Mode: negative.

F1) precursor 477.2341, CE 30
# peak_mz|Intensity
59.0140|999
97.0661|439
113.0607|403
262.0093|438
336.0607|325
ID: Tentative composition C22H37O11-. This scan alone may not settle the call. The spectrum may be mixed. RT 1043 s.
Peak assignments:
113.0607: C6H9O2-
97.0661: C6H9O-
59.0140: C2H3O2-

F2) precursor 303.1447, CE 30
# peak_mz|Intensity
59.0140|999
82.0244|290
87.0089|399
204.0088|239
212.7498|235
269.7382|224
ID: Composition C14H23O7-; not identified further. This scan alone may not settle the call. The spectrum may be mixed. RT 1045 s.
Peak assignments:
87.0089: C3H3O3-
59.0140: C2H3O2-

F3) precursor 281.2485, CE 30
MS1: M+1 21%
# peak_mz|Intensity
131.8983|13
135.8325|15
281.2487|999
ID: Tentative composition C18H33O2-. This scan alone may not settle the call. RT 1045 s.

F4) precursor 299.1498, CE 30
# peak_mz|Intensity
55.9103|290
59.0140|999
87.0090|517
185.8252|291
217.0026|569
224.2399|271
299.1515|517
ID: Tentative composition C15H23O6-. This scan alone may not settle the call. The spectrum may be mixed. RT 1044 s.
Peak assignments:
299.1515: C15H23O6- (precursor)
87.0090: C3H3O3-
59.0140: C2H3O2-

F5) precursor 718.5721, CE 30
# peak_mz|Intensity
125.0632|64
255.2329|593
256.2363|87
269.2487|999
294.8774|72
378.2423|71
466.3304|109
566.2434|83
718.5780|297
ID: Tentative composition C40H81NO7P-. Likely class: Glycerophospholipids. The spectrum may be mixed. RT 1043 s.
Peak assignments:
718.5780: C40H81NO7P- (precursor)
466.3304: C23H49NO6P-
378.2423: C18H37NO5P-
269.2487: C17H33O2-
255.2329: C16H31O2-

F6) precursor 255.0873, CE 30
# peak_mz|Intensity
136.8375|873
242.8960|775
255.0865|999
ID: Tentative composition C12H15O6-. This scan alone may not settle the call. The spectrum may be mixed. RT 1045 s.

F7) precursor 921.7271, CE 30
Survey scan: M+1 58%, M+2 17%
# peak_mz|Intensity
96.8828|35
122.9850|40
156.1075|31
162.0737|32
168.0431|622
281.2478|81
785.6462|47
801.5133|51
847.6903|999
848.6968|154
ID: Tentatively the lipid SM 43:0;O4 (C48H99N2O8P, [M+CH3COO]-). RT 1043 s.
Peak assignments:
847.6903: C47H96N2O8P- (loss of C3H6O2)
281.2478: C18H33O2-
168.0431: C4H11NO4P-
122.9850: C2H4O4P-

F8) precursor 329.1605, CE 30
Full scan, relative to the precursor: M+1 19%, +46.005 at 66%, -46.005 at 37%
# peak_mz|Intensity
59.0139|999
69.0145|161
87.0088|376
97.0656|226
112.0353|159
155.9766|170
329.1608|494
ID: Tentative composition C16H25O7-. RT 1043 s.
Peak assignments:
329.1608: C16H25O7- (precursor)
97.0656: C6H9O-
87.0088: C3H3O3-
59.0139: C2H3O2-

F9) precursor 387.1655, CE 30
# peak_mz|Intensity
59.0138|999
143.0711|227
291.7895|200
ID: Tentative composition C18H27O9-. The spectrum may be mixed. RT 1045 s.
Peak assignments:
143.0711: C7H11O3-
59.0138: C2H3O2-

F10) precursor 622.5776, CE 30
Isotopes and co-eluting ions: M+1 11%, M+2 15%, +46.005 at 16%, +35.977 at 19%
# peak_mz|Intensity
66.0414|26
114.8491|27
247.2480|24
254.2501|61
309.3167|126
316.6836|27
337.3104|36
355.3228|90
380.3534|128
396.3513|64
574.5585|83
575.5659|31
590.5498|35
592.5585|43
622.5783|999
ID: Likely formula C39H77NO4 ([M-H]-, ion C39H76NO4-). RT 1044 s.
Peak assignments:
622.5783: C39H76NO4- (precursor)
574.5585: C38H72NO2- (loss of CH4O2)
380.3534: C24H46NO2-
337.3104: C22H41O2-
309.3167: C21H41O-

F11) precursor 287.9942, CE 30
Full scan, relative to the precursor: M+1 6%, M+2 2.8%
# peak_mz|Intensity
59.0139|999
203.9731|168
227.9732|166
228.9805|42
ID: Neutral losses: C2H4O2 to 227.9732. Candidate ion formulas, none certain: C8H8N3O5P2- (score 0.58, explains 100%). If right, neutral C8H9N3O5P2, [M-H]-. Assuming C8H8N3O5P2-: fragment formulas: 227.9732 C6H4N3O3P2-, 203.9731 C4H4N3O3P2-, 59.0139 C2H3O2-. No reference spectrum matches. RT 1044 s.

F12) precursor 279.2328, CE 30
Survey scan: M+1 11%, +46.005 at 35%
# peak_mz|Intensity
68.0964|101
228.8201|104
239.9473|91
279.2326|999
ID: Composition C18H31O2-; not identified further. May be an in-source fragment. RT 1044 s.

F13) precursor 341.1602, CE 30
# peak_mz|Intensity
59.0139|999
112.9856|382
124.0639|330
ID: Likely formula C17H26O7 ([M-H]-, ion C17H25O7-). The spectrum may be mixed. RT 1045 s.
Peak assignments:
59.0139: C2H3O2-

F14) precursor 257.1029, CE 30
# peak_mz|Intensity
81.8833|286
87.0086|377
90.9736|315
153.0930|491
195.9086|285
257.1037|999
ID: Composition C12H17O6-; not identified further. This scan alone may not settle the call. The spectrum may be mixed. RT 1044 s.

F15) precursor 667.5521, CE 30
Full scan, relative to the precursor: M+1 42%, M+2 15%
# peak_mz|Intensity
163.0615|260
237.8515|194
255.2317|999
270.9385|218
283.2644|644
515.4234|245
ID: Tentative composition C40H75O7-. This scan alone may not settle the call. RT 1045 s.

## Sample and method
Species: Caenorhabditis elegans
Acquired on: Thermo Orbitrap ID-X Tribrid
Sample: medium: NGM plates with OP50, 51 mM NaCl; genotype: osm-8(dr170) ptr-23(dr180) double mutant; time: day 1 adult; material: whole worms (day 1 adults); method: negative mode lipidomics, C18; sample source: C.Elegans tissue
Dataset: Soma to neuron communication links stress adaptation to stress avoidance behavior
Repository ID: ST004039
